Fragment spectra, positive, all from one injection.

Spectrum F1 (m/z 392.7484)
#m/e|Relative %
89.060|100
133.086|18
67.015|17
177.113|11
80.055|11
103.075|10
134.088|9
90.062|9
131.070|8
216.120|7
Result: By mass alone: 133.086 C6H13O3+, 89.060 C4H9O2+. Retention time: 774 s.

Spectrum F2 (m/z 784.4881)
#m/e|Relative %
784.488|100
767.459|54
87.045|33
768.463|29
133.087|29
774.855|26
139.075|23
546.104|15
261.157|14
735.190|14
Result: Neutral losses: NH3 to 767.459. By mass alone: 87.045 C4H7O2+. Retention time: 774 s.

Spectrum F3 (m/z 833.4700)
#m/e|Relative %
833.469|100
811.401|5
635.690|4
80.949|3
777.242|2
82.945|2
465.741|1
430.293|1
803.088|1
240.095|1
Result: Ion formula probably C36H74NaO19+. This ion alone may not settle the call. Retention time: 785 s.

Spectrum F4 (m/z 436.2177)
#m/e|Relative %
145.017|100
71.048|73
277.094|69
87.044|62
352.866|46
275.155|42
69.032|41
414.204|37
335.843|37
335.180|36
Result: By mass alone: 87.044 C4H7O2+. Retention time: 785 s.

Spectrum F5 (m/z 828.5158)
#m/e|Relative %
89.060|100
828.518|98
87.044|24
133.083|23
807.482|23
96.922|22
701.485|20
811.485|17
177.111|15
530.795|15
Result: Likely OCCOCCOCCOCCOCCOCCOCCOCCOCCOCCOCCOCCOCCOCCOCCOCCOCCOCCO (C36H74O19, [M+NH4]+). Class: Organooxygen compounds. Retention time: 787 s.
Structure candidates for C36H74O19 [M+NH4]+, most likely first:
- 72% OCCOCCOCCOCCOCCOCCOCCOCCOCCOCCOCCOCCOCCOCCOCCOCCOCCOCCO
- 28% something else
Peak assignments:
- 828.518 C36H78NO19+ precursor
- 811.485 C36H75O19+ loss of NH3
- 177.111 C8H17O4+ (*CCOCCOCCOCCO)
- 89.060 C4H9O2+ (*CCOCCO)
- 87.044 C4H7O2+

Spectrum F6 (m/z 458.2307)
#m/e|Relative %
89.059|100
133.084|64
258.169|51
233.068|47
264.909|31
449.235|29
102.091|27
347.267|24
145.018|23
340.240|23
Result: By mass alone: 89.059 C4H9O2+. Retention time: 798 s.

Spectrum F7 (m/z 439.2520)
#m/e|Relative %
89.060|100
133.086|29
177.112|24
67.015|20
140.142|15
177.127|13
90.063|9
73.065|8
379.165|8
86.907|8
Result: By mass alone: 89.060 C4H9O2+, 73.065 C4H9O+. Retention time: 800 s.

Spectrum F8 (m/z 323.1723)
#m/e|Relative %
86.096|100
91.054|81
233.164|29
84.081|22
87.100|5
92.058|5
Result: By mass alone: 91.054 C7H7+, 86.096 C5H12N+, 84.081 C5H10N+. Retention time: 809 s.

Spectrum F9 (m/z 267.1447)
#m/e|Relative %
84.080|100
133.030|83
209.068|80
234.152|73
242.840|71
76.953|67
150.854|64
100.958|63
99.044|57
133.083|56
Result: By mass alone: 84.080 C5H10N+. Retention time: 812 s.

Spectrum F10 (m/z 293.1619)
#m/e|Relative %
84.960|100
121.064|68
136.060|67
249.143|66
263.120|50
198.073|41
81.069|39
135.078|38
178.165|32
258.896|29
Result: By mass alone: 81.069 C6H9+. Retention time: 815 s.

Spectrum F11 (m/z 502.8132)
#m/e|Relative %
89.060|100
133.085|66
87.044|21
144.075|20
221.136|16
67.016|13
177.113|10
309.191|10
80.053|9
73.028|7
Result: By mass alone: 89.060 C4H9O2+, 87.044 C4H7O2+, 73.028 C3H5O2+. Retention time: 833 s.

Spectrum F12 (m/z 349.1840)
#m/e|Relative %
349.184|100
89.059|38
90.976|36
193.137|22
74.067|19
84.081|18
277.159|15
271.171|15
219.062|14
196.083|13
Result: By mass alone: 89.059 C4H9O2+, 84.081 C5H10N+. Retention time: 839 s.

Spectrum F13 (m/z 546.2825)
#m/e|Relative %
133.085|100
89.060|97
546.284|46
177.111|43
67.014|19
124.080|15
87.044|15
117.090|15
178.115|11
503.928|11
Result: By mass alone: 89.060 C4H9O2+, 87.044 C4H7O2+. Retention time: 847 s.

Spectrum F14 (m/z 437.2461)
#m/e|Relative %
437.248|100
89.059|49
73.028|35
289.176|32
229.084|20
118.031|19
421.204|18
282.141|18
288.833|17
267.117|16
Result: By mass alone: 89.059 C4H9O2+, 73.028 C3H5O2+. Retention time: 850 s.

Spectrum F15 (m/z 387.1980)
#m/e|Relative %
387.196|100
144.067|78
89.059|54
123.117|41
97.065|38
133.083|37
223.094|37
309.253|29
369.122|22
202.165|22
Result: By mass alone: 123.117 C9H15+, 89.059 C4H9O2+. Retention time: 853 s.

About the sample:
Sample origin: Homo sapiens
MS platform: 6540 Q-TOF LC/MS
Study design: Human MAIT cells from healthy donors were stimulated for 16 h with cytokines (IL-12/IL-18), anti-CD3/CD28 antibodies or both, and compared with unstimulated cells. The study asks how TCR-dependent and TCR-independent stimulation change the intracellular metabolome.
Treatment: unstimulated control
Material: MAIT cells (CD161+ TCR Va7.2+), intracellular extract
Time: 16 h
Dataset: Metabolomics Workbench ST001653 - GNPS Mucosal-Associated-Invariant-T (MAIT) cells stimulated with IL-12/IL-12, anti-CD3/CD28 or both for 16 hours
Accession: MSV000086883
